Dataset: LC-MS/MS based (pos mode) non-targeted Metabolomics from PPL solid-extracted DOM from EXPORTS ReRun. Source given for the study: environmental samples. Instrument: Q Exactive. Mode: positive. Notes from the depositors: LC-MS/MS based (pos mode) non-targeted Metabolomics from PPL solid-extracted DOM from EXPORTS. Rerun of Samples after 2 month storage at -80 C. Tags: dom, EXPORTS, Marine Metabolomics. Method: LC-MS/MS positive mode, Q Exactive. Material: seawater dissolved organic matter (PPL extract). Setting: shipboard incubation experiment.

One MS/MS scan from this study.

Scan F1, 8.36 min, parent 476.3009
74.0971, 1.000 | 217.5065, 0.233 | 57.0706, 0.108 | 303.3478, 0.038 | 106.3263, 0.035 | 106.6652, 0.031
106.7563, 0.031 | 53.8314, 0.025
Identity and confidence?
Best ion formula, uncertain: C27H42NO6+. A better scan would help confirm this.
Annotated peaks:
57.0706 C4H9+
74.0971 C4H12N+
